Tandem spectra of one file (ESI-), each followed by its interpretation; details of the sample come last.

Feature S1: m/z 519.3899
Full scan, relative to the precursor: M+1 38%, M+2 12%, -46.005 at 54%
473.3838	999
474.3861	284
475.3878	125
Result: Precursor loses CH2O2 to 473.3838. Tentative composition C28H55O8-. Elutes at 590 s.

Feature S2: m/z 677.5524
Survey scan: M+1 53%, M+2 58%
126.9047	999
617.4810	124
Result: Reads as inorganic or metal-containing ion. This scan alone may not settle the call. Elutes at 637 s.

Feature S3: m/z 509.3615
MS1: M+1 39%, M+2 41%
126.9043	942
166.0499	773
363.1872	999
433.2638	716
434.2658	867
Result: Tentative composition C27H54ClO6-. This ion alone may not settle the call. Some main peaks are unassigned, so the spectrum may be mixed. Elutes at 619 s.

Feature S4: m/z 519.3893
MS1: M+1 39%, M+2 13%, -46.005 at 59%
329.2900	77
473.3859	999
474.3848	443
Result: The ion is C28H55O8-. This scan alone may not settle the call. Elutes at 614 s.

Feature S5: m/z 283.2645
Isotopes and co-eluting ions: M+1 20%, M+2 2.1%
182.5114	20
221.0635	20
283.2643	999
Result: The ion is C18H35O2-. This scan alone may not settle the call. Elutes at 595 s.

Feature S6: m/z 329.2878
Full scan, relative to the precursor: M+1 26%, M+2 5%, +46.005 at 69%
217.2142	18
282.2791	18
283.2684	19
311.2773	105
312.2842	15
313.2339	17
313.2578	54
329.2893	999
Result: Precursor loses H2O to 311.2773. Tentative composition C19H38NO3-. The selected precursor is its M+1 isotope peak. Elutes at 636 s.

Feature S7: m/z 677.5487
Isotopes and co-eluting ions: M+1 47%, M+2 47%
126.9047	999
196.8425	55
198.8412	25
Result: Reads as inorganic or metal-containing ion. This scan alone may not settle the call. Elutes at 619 s.

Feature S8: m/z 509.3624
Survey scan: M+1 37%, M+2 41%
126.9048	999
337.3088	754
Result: Tentative composition C33H49O4-. This scan alone may not settle the call. Some main peaks are unassigned, so the spectrum may be mixed. Elutes at 638 s.

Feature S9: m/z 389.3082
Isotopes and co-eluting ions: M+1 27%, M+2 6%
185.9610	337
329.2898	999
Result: The ion is C25H41O3-. This scan alone may not settle the call. Some main peaks are unassigned, so the spectrum may be mixed. Elutes at 594 s.

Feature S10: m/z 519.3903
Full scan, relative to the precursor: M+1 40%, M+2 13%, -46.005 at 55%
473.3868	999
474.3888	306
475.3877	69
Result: Tentative composition C28H55O8-. Elutes at 594 s.

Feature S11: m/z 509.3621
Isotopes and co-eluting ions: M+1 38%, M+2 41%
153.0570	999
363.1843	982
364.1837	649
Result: Tentative composition C27H54ClO6-. This ion alone may not settle the call. Some main peaks are unassigned, so the spectrum may be mixed. Elutes at 617 s.

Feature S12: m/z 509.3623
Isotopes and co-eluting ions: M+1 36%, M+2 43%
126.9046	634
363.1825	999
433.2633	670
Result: Tentative composition C27H54ClO6-. This ion alone may not settle the call. Some main peaks are unassigned, so the spectrum may be mixed. Elutes at 621 s.

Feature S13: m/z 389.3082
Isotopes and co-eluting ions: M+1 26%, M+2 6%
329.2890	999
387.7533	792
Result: The ion is C25H41O3-. This scan alone may not settle the call. Some main peaks are unassigned, so the spectrum may be mixed. Elutes at 590 s.

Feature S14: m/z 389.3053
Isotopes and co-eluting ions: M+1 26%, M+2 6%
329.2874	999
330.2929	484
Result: Tentative composition C25H41O3-. This scan alone may not settle the call. Elutes at 616 s.

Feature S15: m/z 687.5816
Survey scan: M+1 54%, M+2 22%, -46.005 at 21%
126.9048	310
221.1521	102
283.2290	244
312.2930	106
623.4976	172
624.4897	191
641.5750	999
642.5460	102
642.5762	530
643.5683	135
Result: Precursor loses CH2O2 to 641.5750. Tentative composition C40H79O8-. This scan alone may not settle the call. Elutes at 646 s.

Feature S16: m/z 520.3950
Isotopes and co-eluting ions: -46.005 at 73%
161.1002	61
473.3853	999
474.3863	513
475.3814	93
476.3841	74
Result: Tentative composition C28H55O8-. The selected precursor is its M+1 isotope peak. Elutes at 652 s.

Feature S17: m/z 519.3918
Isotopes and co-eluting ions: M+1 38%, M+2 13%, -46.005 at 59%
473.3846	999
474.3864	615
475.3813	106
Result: The ion is C28H55O8-. This scan alone may not settle the call. Elutes at 597 s.

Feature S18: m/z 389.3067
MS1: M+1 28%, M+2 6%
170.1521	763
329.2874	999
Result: The ion is C25H41O3-. This scan alone may not settle the call. Elutes at 592 s.

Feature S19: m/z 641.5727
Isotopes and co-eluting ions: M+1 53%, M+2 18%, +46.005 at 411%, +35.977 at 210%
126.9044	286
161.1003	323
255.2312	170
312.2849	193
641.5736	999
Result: Tentative composition C39H77O6-. This scan alone may not settle the call. Elutes at 653 s.

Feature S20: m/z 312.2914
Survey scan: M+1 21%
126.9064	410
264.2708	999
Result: The ion is C19H38NO2-. This scan alone may not settle the call. Elutes at 636 s.

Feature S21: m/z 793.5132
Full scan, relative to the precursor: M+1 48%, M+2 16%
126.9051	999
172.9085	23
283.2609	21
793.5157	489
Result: Tentative composition C41H77O12S-. This scan alone may not settle the call. Some main peaks are unassigned, so the spectrum may be mixed. Elutes at 599 s.

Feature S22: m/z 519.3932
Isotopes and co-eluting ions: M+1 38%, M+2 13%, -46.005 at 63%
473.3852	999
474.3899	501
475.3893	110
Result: The ion is C28H55O8-. This scan alone may not settle the call. Elutes at 629 s.

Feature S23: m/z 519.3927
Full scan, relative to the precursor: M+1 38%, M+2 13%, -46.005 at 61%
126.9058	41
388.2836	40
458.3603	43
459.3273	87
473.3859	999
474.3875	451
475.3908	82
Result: Precursor loses CH2O2 to 473.3859. The ion is C28H55O8-. This scan alone may not settle the call. Elutes at 625 s.

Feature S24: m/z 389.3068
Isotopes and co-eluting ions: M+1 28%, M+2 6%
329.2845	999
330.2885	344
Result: Precursor loses C2H4O2 to 329.2845. The ion is C25H41O3-. This scan alone may not settle the call. Elutes at 615 s.
Chance of each structure for C23H38O [M+CH3COO]-: 3-heptadec-7-enylphenol, CCCCCCCCCC=CCCCCCCc1cccc(O)c1 0.16; other 0.84

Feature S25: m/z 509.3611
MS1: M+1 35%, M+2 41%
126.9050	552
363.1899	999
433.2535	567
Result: Tentative composition C27H54ClO6-. This ion alone may not settle the call. Some main peaks are unassigned, so the spectrum may be mixed. Elutes at 633 s.

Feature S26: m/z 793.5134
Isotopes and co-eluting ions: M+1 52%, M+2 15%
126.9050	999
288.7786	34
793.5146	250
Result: Tentative composition C41H77O12S-. This scan alone may not settle the call. Some main peaks are unassigned, so the spectrum may be mixed. Elutes at 601 s.

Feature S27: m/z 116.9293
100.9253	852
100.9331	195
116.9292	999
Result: Reads as inorganic or metal-containing ion. This scan alone may not settle the call. Elutes at 631 s.

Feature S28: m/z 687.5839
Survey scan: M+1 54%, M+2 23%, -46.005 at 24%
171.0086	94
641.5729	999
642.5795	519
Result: Reads as inorganic or metal-containing ion. This scan alone may not settle the call. Elutes at 653 s.

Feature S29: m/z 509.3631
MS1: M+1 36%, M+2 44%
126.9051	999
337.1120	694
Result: Tentative composition C33H49O4-. This scan alone may not settle the call. Some main peaks are unassigned, so the spectrum may be mixed. Elutes at 636 s.

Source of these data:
Organism or sample type: Asparagopsis taxiformis
Mass spectrometer: Bruker timsTOF
This injection: sampling year: 2022; extract: crude extract; material: gametophyte thalli; time: Summer; site: Bat galim; chromatography: Reversed phase; Phenomenex Kinetex C18 (50 x 2.1mm,1.7um)
Dataset: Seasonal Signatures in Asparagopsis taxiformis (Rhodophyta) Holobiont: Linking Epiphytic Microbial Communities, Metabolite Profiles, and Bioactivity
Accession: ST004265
